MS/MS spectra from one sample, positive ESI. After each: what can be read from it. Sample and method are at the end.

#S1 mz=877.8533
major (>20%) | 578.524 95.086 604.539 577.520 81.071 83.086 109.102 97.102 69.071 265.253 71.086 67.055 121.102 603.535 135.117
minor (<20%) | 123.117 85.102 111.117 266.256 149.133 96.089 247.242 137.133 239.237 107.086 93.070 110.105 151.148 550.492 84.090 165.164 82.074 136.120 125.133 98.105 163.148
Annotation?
Fragments with one fitting formula: 109.102 C8H13+, 97.102 C7H13+, 95.086 C7H11+, 83.086 C6H11+, 81.071 C6H9+. No formula scored well. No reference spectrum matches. The spectrum may be mixed. Observed at 21.4 min. Energy setting: 27.5.

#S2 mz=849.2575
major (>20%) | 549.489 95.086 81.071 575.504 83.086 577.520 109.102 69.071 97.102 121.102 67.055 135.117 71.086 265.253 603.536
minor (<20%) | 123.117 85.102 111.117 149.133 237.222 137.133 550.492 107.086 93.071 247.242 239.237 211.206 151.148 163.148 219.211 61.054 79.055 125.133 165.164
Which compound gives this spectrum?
Fragments with one fitting formula: 109.102 C8H13+, 95.086 C7H11+, 83.086 C6H11+, 81.071 C6H9+, 69.071 C5H9+. No formula scored well. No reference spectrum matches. The spectrum may be mixed. Observed at 20.5 min. Energy setting: 27.5.

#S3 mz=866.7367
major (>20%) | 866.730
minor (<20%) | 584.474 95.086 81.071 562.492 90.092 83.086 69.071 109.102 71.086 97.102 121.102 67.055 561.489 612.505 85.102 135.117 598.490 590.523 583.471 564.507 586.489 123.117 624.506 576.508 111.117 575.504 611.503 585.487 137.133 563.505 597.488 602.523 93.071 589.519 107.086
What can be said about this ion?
Fragments with one fitting formula: 95.086 C7H11+, 90.092 C4H12NO+, 83.086 C6H11+, 81.071 C6H9+, 69.071 C5H9+. No formula scored well. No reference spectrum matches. Observed at 19.8 min. Energy setting: 27.5.

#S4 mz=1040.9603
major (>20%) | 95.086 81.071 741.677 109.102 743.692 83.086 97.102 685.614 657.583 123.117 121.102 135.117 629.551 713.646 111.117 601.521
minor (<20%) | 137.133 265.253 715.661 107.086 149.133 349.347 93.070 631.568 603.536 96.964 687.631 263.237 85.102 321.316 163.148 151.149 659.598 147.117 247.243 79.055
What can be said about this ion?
Ion formula probably C67H126NO6+. Observed at 25.0 min. Energy setting: 27.5.

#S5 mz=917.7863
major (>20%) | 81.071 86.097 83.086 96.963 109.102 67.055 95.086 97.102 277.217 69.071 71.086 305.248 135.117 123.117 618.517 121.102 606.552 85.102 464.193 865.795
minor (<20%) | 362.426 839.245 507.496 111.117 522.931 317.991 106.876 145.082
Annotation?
Fragments with one fitting formula: 109.102 C8H13+, 86.097 C5H12N+, 83.086 C6H11+, 81.071 C6H9+, 67.055 C5H7+. No formula scored well. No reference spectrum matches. Observed at 20.6 min. Energy setting: 27.5.

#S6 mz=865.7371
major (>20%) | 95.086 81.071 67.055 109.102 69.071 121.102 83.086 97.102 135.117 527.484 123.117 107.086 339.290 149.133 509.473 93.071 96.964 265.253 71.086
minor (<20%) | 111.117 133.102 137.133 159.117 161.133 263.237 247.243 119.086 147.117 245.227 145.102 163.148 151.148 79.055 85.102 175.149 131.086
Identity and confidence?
Fragments with one fitting formula: 109.102 C8H13+, 95.086 C7H11+, 81.071 C6H9+, 69.071 C5H9+, 67.055 C5H7+. No formula scored well. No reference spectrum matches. Observed at 20.5 min. Energy setting: 27.5.

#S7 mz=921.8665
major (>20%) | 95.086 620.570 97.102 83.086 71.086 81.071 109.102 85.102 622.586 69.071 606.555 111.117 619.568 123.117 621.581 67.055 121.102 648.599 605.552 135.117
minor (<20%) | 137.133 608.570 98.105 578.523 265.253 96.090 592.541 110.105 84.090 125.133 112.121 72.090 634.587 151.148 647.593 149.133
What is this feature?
Ion formula probably C58H114NO6+. Observed at 24.8 min. Energy setting: 27.5.

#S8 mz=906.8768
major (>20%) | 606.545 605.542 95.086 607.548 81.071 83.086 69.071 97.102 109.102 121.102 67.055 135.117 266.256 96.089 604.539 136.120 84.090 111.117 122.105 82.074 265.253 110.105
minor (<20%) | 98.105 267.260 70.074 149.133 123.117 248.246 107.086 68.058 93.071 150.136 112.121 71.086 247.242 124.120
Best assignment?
Fragments with one fitting formula: 97.102 C7H13+, 95.086 C7H11+, 83.086 C6H11+, 81.071 C6H9+, 69.071 C5H9+. No formula scored well. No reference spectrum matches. The spectrum may be mixed. Observed at 21.4 min. Energy setting: 27.5.

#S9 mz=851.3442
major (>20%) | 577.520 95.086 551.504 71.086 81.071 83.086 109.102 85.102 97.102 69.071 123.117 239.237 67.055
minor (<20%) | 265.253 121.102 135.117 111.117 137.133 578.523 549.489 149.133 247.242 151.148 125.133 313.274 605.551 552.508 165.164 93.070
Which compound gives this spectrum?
Fragments with one fitting formula: 109.102 C8H13+, 95.086 C7H11+, 83.086 C6H11+, 81.071 C6H9+, 71.086 C5H11+. No formula scored well. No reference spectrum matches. The spectrum may be mixed. Observed at 21.8 min. Energy setting: 27.5.

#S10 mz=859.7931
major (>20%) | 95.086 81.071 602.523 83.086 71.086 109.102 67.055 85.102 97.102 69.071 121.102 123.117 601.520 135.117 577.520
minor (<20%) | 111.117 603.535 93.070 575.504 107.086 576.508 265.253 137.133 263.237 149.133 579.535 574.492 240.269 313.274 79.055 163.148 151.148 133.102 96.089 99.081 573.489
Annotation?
Ion formula probably C55H104NO5+. Observed at 22.1 min. Energy setting: 27.5.

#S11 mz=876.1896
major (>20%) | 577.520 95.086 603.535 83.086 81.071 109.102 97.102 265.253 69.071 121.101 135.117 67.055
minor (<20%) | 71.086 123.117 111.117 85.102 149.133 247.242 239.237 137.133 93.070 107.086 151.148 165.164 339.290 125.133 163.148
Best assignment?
Fragments with one fitting formula: 109.102 C8H13+, 97.102 C7H13+, 95.086 C7H11+, 83.086 C6H11+, 81.071 C6H9+. No formula scored well. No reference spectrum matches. The spectrum may be mixed. Observed at 21.6 min. Energy setting: 27.5.

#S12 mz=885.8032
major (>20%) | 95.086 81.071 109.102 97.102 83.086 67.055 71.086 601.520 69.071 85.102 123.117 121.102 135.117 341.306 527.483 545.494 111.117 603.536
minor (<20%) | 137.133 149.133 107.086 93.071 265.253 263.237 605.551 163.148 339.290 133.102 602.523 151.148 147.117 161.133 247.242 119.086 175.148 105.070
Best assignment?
Fragments with one fitting formula: 109.102 C8H13+, 97.102 C7H13+, 95.086 C7H11+, 83.086 C6H11+, 81.071 C6H9+. No formula scored well. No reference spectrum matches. Observed at 21.7 min. Energy setting: 27.5.

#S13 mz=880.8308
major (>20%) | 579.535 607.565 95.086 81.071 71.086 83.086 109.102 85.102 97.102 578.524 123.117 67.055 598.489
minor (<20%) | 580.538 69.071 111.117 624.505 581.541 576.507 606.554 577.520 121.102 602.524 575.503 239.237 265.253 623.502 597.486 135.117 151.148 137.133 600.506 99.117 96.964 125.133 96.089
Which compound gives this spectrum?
Peaks explained: 95.086 C7H11+, 83.086 C6H11+, 81.071 C6H9+, 71.086 C5H11+. The ion is C55H110NO6+. The spectrum may be mixed. Observed at 28.1 min. Energy setting: 27.5.

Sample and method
Organism or sample type: Homo sapiens
Instrument: Thermo Q Exactive Orbitrap
Material: adipose tissue
Extract: hexane phase (neutral lipids)
Clinical group: healthy
Run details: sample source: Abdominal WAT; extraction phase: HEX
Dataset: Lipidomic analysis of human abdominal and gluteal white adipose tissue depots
